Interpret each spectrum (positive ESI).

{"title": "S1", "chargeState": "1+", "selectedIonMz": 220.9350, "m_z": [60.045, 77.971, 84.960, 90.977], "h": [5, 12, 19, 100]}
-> Reads as inorganic or metal-containing ion. Confidence 0.65. tR 14 s.

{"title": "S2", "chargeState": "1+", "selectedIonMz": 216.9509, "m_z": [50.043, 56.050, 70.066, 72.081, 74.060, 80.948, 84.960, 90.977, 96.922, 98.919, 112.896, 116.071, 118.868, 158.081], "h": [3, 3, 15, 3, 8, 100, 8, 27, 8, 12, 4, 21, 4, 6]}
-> Reads as inorganic or metal-containing ion. Confidence 0.80. tR 14 s.

{"title": "S3", "chargeState": "1+", "selectedIonMz": 198.0854, "m_z": [80.948, 84.045, 85.029, 110.071, 137.069, 138.053, 142.035, 152.082, 153.064, 155.079, 156.077, 170.029, 181.059, 198.086], "h": [5, 5, 8, 13, 4, 50, 6, 25, 58, 18, 5, 14, 33, 100], "label": ["", "C4H6NO+", "C4H5O2+", "C5H8N3+ (CH5NaO3 lost)", "C5H10N2NaO+ (CH3NO2 lost)", "C5H9NNaO2+ (CH4N2O lost)", "", "", "C5H10N2NaO2+ (CH3NO lost)", "C5H12N2NaO2+ (HNCO lost)", "C6H10N3O2+ (H3NaO lost)", "", "C6H10N2NaO3+ (NH3 lost)", "precursor"]}
-> Likely Citrulline, NC(=O)NCCCC(N)C(=O)O (C6H13N3O3, [M+Na]+). Confidence 0.83. tR 15 s.
Structure candidates for C6H13N3O3 [M+Na]+, most likely first: Citrulline, NC(=O)NCCCC(N)C(=O)O (0.83); something else (0.17)

{"title": "S4", "chargeState": "1+", "selectedIonMz": 159.0768, "m_z": [56.965, 70.066, 98.976, 98.987, 112.967, 113.008, 113.071, 114.055, 115.087, 116.986, 116.997, 131.019, 135.008, 159.076], "h": [9, 100, 9, 12, 11, 6, 62, 11, 5, 6, 14, 36, 12, 7], "label": ["", "C4H8N+ (C2H3NO3 lost)", "", "", "", "", "C5H9N2O+ (CH2O2 lost)", "C5H8NO2+ (CH3NO lost)", "C5H11N2O+ (CO2 lost)", "", "", "", "", "precursor"]}
-> Ion C6H11N2O3+, likely [M+H]+ of C6H10N2O3; structure open. Confidence 0.74. tR 16 s.

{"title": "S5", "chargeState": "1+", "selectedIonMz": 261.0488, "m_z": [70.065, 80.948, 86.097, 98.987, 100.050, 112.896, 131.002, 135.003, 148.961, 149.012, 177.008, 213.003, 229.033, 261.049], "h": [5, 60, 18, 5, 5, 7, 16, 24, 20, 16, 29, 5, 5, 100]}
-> By mass alone: 70.065 C4H8N+. tR 16 s.

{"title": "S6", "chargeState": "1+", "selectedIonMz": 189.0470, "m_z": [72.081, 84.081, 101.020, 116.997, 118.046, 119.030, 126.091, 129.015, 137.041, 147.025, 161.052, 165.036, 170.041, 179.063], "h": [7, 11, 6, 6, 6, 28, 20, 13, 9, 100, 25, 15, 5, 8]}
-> Losses from the precursor: CO to 161.052. tR 16 s.

{"title": "S7", "chargeState": "1+", "selectedIonMz": 172.1196, "m_z": [70.066, 89.906, 100.024, 110.013, 112.087, 119.018, 121.028, 128.023, 130.933, 131.019, 148.944, 149.022, 154.035, 172.120], "h": [100, 4, 4, 3, 42, 6, 3, 11, 4, 9, 5, 4, 15, 11], "label": ["C4H8N+", "", "", "", "C5H10N3+ (CH4N2O lost)", "", "", "", "", "", "", "", "", "precursor"]}
-> Ion C6H14N5O+, likely [M+H]+ of C6H13N5O; structure open. This scan alone may not settle the call. Confidence 0.81. tR 17 s.

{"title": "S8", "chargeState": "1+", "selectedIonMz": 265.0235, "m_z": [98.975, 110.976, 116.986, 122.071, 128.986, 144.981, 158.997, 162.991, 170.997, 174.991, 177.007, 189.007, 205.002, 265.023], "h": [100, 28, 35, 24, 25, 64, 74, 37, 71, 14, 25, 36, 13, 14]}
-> Reads as calcium adduct ion (CaC7H13O8+). Confidence 0.97. tR 17 s.

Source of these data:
Species: Homo sapiens
Instrument: Q Exactive
Study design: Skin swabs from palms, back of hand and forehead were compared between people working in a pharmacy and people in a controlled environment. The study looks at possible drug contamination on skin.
Material: skin swab
Study: Pharm vs Control Skin study
